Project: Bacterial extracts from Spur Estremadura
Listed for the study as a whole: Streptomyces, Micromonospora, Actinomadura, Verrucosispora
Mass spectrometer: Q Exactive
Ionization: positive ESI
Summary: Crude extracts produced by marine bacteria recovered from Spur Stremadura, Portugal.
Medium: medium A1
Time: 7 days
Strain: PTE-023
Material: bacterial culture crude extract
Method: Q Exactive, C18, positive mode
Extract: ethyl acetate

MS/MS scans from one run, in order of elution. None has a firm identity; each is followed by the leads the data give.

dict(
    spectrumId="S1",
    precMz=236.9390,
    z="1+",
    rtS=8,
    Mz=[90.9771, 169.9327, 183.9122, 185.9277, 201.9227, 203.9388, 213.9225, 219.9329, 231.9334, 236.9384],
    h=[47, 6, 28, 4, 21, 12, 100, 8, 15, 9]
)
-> Reads as inorganic or metal-containing ion.

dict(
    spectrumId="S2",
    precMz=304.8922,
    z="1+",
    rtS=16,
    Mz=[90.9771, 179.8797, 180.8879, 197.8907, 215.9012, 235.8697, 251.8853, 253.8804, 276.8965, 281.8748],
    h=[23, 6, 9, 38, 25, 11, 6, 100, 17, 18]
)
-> Reads as inorganic or metal-containing ion.

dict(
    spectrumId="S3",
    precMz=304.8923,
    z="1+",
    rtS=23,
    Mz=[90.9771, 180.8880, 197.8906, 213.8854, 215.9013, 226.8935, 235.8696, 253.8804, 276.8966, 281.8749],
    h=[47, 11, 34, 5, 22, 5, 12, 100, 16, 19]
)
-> Reads as inorganic or metal-containing ion.

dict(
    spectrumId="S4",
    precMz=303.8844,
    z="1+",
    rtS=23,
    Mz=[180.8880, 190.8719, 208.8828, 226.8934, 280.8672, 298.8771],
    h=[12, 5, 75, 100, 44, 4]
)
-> Reads as inorganic or metal-containing ion.

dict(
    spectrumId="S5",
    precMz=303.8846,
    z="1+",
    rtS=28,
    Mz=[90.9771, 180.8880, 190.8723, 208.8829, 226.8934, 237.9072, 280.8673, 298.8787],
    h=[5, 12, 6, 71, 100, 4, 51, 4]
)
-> Reads as inorganic or metal-containing ion.

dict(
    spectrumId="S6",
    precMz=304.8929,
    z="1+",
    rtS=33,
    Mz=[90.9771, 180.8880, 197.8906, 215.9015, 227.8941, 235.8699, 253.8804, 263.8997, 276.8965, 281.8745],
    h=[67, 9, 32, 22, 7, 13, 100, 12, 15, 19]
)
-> Reads as inorganic or metal-containing ion.

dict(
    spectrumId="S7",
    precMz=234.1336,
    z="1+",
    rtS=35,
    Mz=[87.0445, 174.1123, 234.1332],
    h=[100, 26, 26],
    annotation=["C4H7O2+", "C8H16NO3+", "C10H20NO5+ (precursor)"]
)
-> [M+H]+ of C10H19NO5; best candidate, uncertain: 2-[2-acetyloxyethyl(2-hydroxyethyl)amino]ethyl acetate, CC(=O)OCCN(CCO)CCOC(C)=O. Class: Carboxylic acids and derivatives.
Chance of each structure for C10H19NO5 [M+H]+: 2-[2-acetyloxyethyl(2-hydroxyethyl)amino]ethyl acetate, CC(=O)OCCN(CCO)CCOC(C)=O 64% | none of these 36%

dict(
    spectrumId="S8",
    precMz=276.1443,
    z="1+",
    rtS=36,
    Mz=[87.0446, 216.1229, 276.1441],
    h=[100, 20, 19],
    annotation=["C4H7O2+ (*CCOC(C)=O)", "C10H18NO4+ (*CCN(CCOC(C)=O)CCOC(C)=O)", "C12H22NO6+ (precursor)"]
)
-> [M+H]+ of C12H21NO6, probably 2-[bis(2-acetyloxyethyl)amino]ethyl acetate, CC(=O)OCCN(CCOC(C)=O)CCOC(C)=O. Class: Carboxylic acids and derivatives.
Chance of each structure for C12H21NO6 [M+H]+: 2-[bis(2-acetyloxyethyl)amino]ethyl acetate, CC(=O)OCCN(CCOC(C)=O)CCOC(C)=O 76% | none of these 24%

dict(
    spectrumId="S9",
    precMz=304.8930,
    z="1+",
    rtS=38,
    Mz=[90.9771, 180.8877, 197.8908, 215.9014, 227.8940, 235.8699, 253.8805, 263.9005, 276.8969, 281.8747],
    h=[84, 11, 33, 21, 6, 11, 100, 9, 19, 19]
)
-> Reads as inorganic or metal-containing ion.

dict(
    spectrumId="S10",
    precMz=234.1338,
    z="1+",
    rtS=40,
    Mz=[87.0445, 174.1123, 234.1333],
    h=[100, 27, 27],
    annotation=["C4H7O2+", "C8H16NO3+", "C10H20NO5+ (precursor)"]
)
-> [M+H]+ of C10H19NO5; best candidate, uncertain: 2-[2-acetyloxyethyl(2-hydroxyethyl)amino]ethyl acetate, CC(=O)OCCN(CCO)CCOC(C)=O. Class: Carboxylic acids and derivatives.
Chance of each structure for C10H19NO5 [M+H]+: 2-[2-acetyloxyethyl(2-hydroxyethyl)amino]ethyl acetate, CC(=O)OCCN(CCO)CCOC(C)=O 64% | none of these 36%

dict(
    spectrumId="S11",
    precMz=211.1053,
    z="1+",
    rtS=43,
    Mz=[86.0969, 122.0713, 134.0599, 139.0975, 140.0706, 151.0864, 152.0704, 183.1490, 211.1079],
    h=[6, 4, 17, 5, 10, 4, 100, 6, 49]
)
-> Low-mass fragments fit 86.0969 C5H12N+. Formula candidates: C8H16N2NaO3+, score 0.18. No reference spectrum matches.

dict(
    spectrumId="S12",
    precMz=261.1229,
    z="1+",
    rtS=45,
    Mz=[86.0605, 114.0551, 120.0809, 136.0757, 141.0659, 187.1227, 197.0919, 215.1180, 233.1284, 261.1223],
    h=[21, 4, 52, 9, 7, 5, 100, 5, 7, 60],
    annotation=["C4H8NO+", "C5H8NO2+", "C8H10N+", "C8H10NO+", "C6H9N2O2+", "C12H15N2+", "C9H13N2O3+", "C13H15N2O+", "C13H17N2O2+", "C14H17N2O3+ (precursor)"]
)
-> [M+H]+ of C14H16N2O3; a weak lead is cyclo(Phe-4-Hyp), O=C1C(Cc2ccccc2)N=C(O)C2CC(O)CN12 or something close to it. Class: Carboxylic acids and derivatives.
Chance of each structure for C14H16N2O3 [M+H]+: cyclo(Phe-4-Hyp), O=C1C(Cc2ccccc2)N=C(O)C2CC(O)CN12 36% | cyclo(-L-Phe-D-6-Hyp), O=C1C(Cc2ccccc2)N=C(O)C2(O)CCCN12 21% | none of these 43%

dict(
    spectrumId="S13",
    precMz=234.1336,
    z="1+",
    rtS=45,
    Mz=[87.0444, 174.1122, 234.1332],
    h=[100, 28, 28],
    annotation=["C4H7O2+", "C8H16NO3+", "C10H20NO5+ (precursor)"]
)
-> [M+H]+ of C10H19NO5; best candidate, uncertain: 2-[2-acetyloxyethyl(2-hydroxyethyl)amino]ethyl acetate, CC(=O)OCCN(CCO)CCOC(C)=O. Class: Carboxylic acids and derivatives.
Chance of each structure for C10H19NO5 [M+H]+: 2-[2-acetyloxyethyl(2-hydroxyethyl)amino]ethyl acetate, CC(=O)OCCN(CCO)CCOC(C)=O 64% | none of these 36%

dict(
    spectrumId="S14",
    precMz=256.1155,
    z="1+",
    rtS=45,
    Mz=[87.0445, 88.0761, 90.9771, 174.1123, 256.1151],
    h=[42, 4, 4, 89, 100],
    annotation=["C4H7O2+ (*CCOC(C)=O)", "C4H10NO+", "", "C8H16NO3+ (*CCN(CCO)CCOC(C)=O)", "C10H19NNaO5+ (precursor)"]
)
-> [M+Na]+ of C10H19NO5, probably 2-[2-acetyloxyethyl(2-hydroxyethyl)amino]ethyl acetate, CC(=O)OCCN(CCO)CCOC(C)=O.
Chance of each structure for C10H19NO5 [M+Na]+: 2-[2-acetyloxyethyl(2-hydroxyethyl)amino]ethyl acetate, CC(=O)OCCN(CCO)CCOC(C)=O 79% | none of these 21%

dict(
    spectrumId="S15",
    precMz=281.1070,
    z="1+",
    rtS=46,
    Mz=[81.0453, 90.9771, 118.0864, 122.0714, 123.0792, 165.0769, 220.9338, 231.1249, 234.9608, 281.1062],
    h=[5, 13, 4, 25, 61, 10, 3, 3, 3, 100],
    annotation=["C4H5N2+", "", "C5H12NO2+", "C6H8N3+", "C6H9N3+•", "C7H9N4O+", "", "C12H15N4O+", "", "C12H17N4O2S+ (precursor)"]
)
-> [M+H]+ of C12H16N4O2S; best candidate, uncertain: Cc1ncc(Cn2c(C)c(CCO)sc2=O)c(N)n1.
Chance of each structure for C12H16N4O2S [M+H]+: Cc1ncc(Cn2c(C)c(CCO)sc2=O)c(N)n1 63% | none of these 37%

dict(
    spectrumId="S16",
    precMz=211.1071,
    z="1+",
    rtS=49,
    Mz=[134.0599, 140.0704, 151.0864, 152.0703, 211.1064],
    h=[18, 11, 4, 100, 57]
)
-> Formula candidates: C10H15N2O3+, score 0.88. If right, neutral C10H14N2O3, [M+H]+. Under C10H15N2O3+: peaks explained: 152.0703 C8H10NO2+, 151.0864 C8H11N2O+, 140.0704 C7H10NO2+, 134.0599 C8H8NO+. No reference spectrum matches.

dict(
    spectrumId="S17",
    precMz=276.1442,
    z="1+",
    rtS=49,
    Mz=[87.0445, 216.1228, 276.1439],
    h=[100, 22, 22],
    annotation=["C4H7O2+ (*CCOC(C)=O)", "C10H18NO4+ (*CCN(CCOC(C)=O)CCOC(C)=O)", "C12H22NO6+ (precursor)"]
)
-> [M+H]+ of C12H21NO6, probably 2-[bis(2-acetyloxyethyl)amino]ethyl acetate, CC(=O)OCCN(CCOC(C)=O)CCOC(C)=O. Class: Carboxylic acids and derivatives.
Chance of each structure for C12H21NO6 [M+H]+: 2-[bis(2-acetyloxyethyl)amino]ethyl acetate, CC(=O)OCCN(CCOC(C)=O)CCOC(C)=O 76% | none of these 24%

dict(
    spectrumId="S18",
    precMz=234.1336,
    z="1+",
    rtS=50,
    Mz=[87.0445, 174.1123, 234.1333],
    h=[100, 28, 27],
    annotation=["C4H7O2+", "C8H16NO3+", "C10H20NO5+ (precursor)"]
)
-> [M+H]+ of C10H19NO5; best candidate, uncertain: 2-[2-acetyloxyethyl(2-hydroxyethyl)amino]ethyl acetate, CC(=O)OCCN(CCO)CCOC(C)=O. Class: Carboxylic acids and derivatives.
Chance of each structure for C10H19NO5 [M+H]+: 2-[2-acetyloxyethyl(2-hydroxyethyl)amino]ethyl acetate, CC(=O)OCCN(CCO)CCOC(C)=O 64% | none of these 36%

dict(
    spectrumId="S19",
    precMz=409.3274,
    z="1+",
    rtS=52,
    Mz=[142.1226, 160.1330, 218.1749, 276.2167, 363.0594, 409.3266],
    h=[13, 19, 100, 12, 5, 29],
    annotation=["C8H16NO+", "C8H18NO2+", "C11H24NO3+", "C14H30NO4+", "", "C20H45N2O6+ (precursor)"]
)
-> C20H45N2O6+; most likely C20H44N2O6 as [M+H]+. No structure assigned.
Chance of each structure for C20H44N2O6 [M+H]+: CC(O)COC(C)CN(CCN(CC(C)O)CC(C)OCC(C)O)CC(C)O (in silico) 10% | none of these 90%

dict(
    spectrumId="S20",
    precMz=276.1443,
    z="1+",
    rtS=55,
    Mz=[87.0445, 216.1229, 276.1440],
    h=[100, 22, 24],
    annotation=["C4H7O2+ (*CCOC(C)=O)", "C10H18NO4+ (*CCN(CCOC(C)=O)CCOC(C)=O)", "C12H22NO6+ (precursor)"]
)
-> [M+H]+ of C12H21NO6, probably 2-[bis(2-acetyloxyethyl)amino]ethyl acetate, CC(=O)OCCN(CCOC(C)=O)CCOC(C)=O. Class: Carboxylic acids and derivatives.
Chance of each structure for C12H21NO6 [M+H]+: 2-[bis(2-acetyloxyethyl)amino]ethyl acetate, CC(=O)OCCN(CCOC(C)=O)CCOC(C)=O 76% | none of these 24%

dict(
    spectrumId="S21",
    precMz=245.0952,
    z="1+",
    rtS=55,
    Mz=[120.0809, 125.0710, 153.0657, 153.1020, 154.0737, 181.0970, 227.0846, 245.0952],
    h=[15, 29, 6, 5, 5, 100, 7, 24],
    annotation=["C8H10N+", "C6H9N2O+", "C7H9N2O2+", "C8H13N2O+", "", "C9H13N2O2+", "C10H15N2O2S+", "C10H17N2O3S+ (precursor)"]
)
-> [M+H]+ of C10H16N2O3S; a weak lead is Cyclo(L-Pro-OMet), C[S+]([O-])CCC1NC(=O)C2CCCN2C1=O or something close to it. Class: Carboxylic acids and derivatives.
Chance of each structure for C10H16N2O3S [M+H]+: Cyclo(L-Pro-OMet), C[S+]([O-])CCC1NC(=O)C2CCCN2C1=O 59% | none of these 41%

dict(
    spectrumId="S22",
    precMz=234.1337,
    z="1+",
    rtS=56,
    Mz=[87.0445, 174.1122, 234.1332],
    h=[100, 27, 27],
    annotation=["C4H7O2+", "C8H16NO3+", "C10H20NO5+ (precursor)"]
)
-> [M+H]+ of C10H19NO5; best candidate, uncertain: 2-[2-acetyloxyethyl(2-hydroxyethyl)amino]ethyl acetate, CC(=O)OCCN(CCO)CCOC(C)=O. Class: Carboxylic acids and derivatives.
Chance of each structure for C10H19NO5 [M+H]+: 2-[2-acetyloxyethyl(2-hydroxyethyl)amino]ethyl acetate, CC(=O)OCCN(CCO)CCOC(C)=O 64% | none of these 36%

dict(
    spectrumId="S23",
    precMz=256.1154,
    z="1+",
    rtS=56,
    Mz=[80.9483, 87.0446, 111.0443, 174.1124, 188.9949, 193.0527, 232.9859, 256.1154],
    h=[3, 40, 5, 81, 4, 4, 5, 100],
    annotation=["", "C4H7O2+", "C6H7O2+", "C8H16NO3+", "", "", "", "C10H19NNaO5+ (precursor)"]
)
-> [M+Na]+ of C10H19NO5; best candidate, uncertain: 2-[2-acetyloxyethyl(2-hydroxyethyl)amino]ethyl acetate, CC(=O)OCCN(CCO)CCOC(C)=O. Class: Carboxylic acids and derivatives. This ion alone may not settle the call.

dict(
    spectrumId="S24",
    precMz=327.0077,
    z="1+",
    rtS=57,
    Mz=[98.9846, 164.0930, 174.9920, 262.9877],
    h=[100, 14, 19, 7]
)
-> Best ion formula, uncertain: C9H19Cl3O4P+.

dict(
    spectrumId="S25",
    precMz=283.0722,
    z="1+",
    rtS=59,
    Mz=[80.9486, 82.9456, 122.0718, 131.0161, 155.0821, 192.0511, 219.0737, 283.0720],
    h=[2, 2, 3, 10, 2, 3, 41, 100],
    annotation=["", "", "", "C5H7O2S+", "C7H11N2O2+", "", "C9H12N2NaO3+", "C10H16N2NaO4S+ (precursor)"]
)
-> Best ion formula, uncertain: C10H16N2NaO4S+.

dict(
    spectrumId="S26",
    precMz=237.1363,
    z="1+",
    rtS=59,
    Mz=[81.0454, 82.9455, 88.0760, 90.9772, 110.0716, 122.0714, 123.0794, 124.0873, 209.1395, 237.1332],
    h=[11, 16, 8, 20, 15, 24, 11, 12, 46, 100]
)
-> Low-mass fragments fit 88.0760 C4H10NO+, 81.0454 C4H5N2+. Formula: undetermined. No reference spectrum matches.

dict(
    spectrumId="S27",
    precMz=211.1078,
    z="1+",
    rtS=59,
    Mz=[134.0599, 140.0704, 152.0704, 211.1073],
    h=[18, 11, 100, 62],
    annotation=["C8H8NO+", "C7H10NO2+", "C8H10NO2+", "C10H15N2O3+ (precursor)"]
)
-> [M+H]+ of C10H14N2O3; best candidate, uncertain: CC(=O)NCc1c(CO)cnc(C)c1O. Class: Pyridines and derivatives.
Chance of each structure for C10H14N2O3 [M+H]+: CC(=O)NCc1c(CO)cnc(C)c1O 65% | CC(=O)NCc1c(C)cc(C)n(O)c1=O 4% | CC(=O)OCc1cnc(C)c(O)c1CN 4% | none of these 27%

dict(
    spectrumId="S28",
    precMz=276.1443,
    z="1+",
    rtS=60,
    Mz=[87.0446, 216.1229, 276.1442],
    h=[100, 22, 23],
    annotation=["C4H7O2+ (*CCOC(C)=O)", "C10H18NO4+ (*CCN(CCOC(C)=O)CCOC(C)=O)", "C12H22NO6+ (precursor)"]
)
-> [M+H]+ of C12H21NO6, probably 2-[bis(2-acetyloxyethyl)amino]ethyl acetate, CC(=O)OCCN(CCOC(C)=O)CCOC(C)=O. Class: Carboxylic acids and derivatives.
Chance of each structure for C12H21NO6 [M+H]+: 2-[bis(2-acetyloxyethyl)amino]ethyl acetate, CC(=O)OCCN(CCOC(C)=O)CCOC(C)=O 76% | none of these 24%

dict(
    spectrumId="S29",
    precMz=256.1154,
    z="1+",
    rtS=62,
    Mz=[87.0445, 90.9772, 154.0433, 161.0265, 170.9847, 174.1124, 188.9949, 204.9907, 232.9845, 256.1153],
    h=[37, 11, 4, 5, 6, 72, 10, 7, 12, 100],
    annotation=["C4H7O2+", "", "", "", "", "C8H16NO3+", "", "", "", "C10H19NNaO5+ (precursor)"]
)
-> [M+Na]+ of C10H19NO5; best candidate, uncertain: 2-[2-acetyloxyethyl(2-hydroxyethyl)amino]ethyl acetate, CC(=O)OCCN(CCO)CCOC(C)=O. Class: Carboxylic acids and derivatives. This ion alone may not settle the call.

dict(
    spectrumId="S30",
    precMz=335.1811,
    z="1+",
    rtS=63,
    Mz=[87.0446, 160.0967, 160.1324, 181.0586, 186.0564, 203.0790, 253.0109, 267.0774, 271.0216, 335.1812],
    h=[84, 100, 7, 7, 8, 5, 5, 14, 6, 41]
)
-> Low-mass fragments fit 87.0446 C4H7O2+. Formula candidates: C14H27N2O7+, score 0.23. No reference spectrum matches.

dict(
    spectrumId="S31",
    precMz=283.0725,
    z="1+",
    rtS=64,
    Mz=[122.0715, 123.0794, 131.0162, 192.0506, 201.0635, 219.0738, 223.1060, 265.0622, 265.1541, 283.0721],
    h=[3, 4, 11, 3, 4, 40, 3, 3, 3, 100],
    annotation=["", "", "C5H7O2S+", "", "", "C9H12N2NaO3+", "C9H16N2NaO3+", "C10H14N2NaO3S+", "", "C10H16N2NaO4S+ (precursor)"]
)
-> Best ion formula, uncertain: C10H16N2NaO4S+.

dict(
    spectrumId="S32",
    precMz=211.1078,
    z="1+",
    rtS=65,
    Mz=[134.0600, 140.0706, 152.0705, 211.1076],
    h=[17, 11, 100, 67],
    annotation=["C8H8NO+", "C7H10NO2+", "C8H10NO2+", "C10H15N2O3+ (precursor)"]
)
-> [M+H]+ of C10H14N2O3; best candidate, uncertain: CC(=O)NCc1c(CO)cnc(C)c1O. Class: Pyridines and derivatives.
Chance of each structure for C10H14N2O3 [M+H]+: CC(=O)NCc1c(CO)cnc(C)c1O 64% | CC(=O)NCc1c(C)cc(C)n(O)c1=O 4% | CC(=O)OCc1cnc(C)c(O)c1CN 4% | none of these 28%

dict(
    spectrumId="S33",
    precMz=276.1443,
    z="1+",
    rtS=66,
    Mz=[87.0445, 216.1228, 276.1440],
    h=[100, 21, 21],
    annotation=["C4H7O2+ (*CCOC(C)=O)", "C10H18NO4+ (*CCN(CCOC(C)=O)CCOC(C)=O)", "C12H22NO6+ (precursor)"]
)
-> [M+H]+ of C12H21NO6, probably 2-[bis(2-acetyloxyethyl)amino]ethyl acetate, CC(=O)OCCN(CCOC(C)=O)CCOC(C)=O. Class: Carboxylic acids and derivatives.
Chance of each structure for C12H21NO6 [M+H]+: 2-[bis(2-acetyloxyethyl)amino]ethyl acetate, CC(=O)OCCN(CCOC(C)=O)CCOC(C)=O 76% | none of these 24%

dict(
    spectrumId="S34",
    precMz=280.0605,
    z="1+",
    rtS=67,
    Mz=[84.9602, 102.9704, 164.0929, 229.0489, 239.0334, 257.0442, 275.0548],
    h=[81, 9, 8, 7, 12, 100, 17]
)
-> Likely calcium adduct ion: CaC10H14N3O4+.
